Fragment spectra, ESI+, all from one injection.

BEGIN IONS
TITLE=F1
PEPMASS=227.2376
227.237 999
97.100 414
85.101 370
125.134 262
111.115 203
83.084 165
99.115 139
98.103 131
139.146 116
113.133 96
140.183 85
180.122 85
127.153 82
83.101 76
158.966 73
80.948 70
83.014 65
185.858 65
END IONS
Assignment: Fragment formulas: 97.100 C7H13+, 85.101 C6H13+, 83.084 C6H11+. Tentative composition C15H31O+. RT = 409 s

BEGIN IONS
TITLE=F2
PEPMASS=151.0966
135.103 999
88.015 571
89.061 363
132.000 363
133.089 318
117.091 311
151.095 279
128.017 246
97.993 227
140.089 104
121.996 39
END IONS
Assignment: C6H15O4+; most likely C6H14O4 as [M+H]+. No structure assigned. RT = 215 s

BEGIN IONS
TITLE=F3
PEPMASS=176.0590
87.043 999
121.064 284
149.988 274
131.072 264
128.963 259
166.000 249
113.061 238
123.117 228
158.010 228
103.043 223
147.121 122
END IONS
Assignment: Not annotated. RT = 175 s

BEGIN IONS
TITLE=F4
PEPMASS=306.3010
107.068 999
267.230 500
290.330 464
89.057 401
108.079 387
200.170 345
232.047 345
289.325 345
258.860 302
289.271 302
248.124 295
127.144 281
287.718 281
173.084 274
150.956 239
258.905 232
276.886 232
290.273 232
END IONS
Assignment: Tentative composition C17H40NO3+. This ion alone may not settle the call. Much of the strong signal is not assigned to this ion. RT = 418 s

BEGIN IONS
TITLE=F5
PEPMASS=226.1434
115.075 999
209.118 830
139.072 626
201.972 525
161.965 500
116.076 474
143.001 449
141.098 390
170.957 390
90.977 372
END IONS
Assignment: Mass differences fit NH3 to 209.118. Tentative composition C12H20NO3+. Much of the strong signal is not assigned to this ion. RT = 327 s

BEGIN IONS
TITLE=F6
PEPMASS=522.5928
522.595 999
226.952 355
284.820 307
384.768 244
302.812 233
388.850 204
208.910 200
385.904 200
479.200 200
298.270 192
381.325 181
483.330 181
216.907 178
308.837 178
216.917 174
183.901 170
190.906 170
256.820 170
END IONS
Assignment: Tentative composition C36H76N+. A better scan would help confirm this. Much of the strong signal is not assigned to this ion. RT = 582 s

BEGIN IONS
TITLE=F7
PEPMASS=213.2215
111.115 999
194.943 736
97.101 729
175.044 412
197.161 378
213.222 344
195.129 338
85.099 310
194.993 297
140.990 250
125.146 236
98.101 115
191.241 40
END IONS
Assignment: Tentative composition C14H29O+. RT = 345 s

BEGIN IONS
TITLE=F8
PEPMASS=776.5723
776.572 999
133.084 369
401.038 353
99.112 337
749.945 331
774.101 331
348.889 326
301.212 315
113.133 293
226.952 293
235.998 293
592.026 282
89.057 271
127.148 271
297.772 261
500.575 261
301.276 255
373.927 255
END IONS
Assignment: Unassigned. RT = 387 s

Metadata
Source given for the study: Homo sapiens
Acquired on: maXis
Preparation in this study: Products extracted in 50:50 ethanol/water, dried, resuspended with internal standards (fluconazole, amitriptyline); UPLC C18 column, maXis Q-TOF, positive ESI, data-dependent MS/MS, m/z 80-2000.
Sample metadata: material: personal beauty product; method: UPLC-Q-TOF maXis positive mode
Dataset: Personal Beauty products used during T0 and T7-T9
